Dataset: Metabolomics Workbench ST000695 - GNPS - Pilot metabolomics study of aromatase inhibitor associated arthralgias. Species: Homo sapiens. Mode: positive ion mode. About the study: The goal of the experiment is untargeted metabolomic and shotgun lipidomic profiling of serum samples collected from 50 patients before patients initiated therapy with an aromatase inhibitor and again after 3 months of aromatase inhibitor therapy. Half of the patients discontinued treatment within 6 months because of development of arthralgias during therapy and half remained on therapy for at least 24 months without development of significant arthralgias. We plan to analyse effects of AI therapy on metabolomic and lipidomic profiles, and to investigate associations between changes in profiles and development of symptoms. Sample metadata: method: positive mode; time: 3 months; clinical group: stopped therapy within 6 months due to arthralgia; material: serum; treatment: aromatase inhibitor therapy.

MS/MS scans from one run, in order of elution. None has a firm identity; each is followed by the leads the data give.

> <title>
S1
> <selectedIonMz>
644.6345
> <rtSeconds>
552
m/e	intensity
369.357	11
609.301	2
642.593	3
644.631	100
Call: Ion formula C41H83NNaO2+; adduct and structure open. This ion alone may not settle the call.

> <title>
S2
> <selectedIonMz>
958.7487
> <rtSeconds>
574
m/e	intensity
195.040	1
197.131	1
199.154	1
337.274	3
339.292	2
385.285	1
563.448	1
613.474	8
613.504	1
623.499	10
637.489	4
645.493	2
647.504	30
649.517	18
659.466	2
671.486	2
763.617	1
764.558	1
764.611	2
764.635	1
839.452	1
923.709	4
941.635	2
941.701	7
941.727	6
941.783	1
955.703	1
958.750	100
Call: Neutral losses: NH3 to 941.727, H2O + NH3 to 923.709.

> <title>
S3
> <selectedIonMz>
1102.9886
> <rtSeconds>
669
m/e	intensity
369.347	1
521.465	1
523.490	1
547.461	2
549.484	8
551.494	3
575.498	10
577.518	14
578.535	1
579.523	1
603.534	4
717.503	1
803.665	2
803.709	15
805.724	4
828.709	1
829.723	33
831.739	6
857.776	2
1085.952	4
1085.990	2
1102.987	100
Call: Ion formula probably C69H132NO8+. Estimated probability 0.67.
Peaks: 1102.987 = C69H132NO8+ precursor; 857.776 = C52H105O8+; 831.739 = C53H99O6+; 829.723 = C53H97O6+; 805.724 = C51H97O6+; 803.709 = C51H95O6+

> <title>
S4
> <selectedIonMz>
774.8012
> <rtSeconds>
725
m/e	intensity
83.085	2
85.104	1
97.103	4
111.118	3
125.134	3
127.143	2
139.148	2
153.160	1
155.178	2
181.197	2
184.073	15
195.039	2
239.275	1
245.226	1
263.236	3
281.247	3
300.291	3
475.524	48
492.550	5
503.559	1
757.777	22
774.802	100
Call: Neutral losses: NH3 to 757.777. By mass alone: 111.118 C8H15+.

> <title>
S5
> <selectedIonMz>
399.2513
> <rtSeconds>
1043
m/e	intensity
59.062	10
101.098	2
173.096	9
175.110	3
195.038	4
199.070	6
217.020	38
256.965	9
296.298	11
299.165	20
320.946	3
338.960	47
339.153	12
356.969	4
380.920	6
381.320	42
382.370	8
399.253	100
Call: Ion formula probably C18H40O7P+.

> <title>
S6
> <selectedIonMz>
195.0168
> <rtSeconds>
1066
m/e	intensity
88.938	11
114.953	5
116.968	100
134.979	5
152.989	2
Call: Reads as inorganic or metal-containing ion. Estimated probability 0.80.
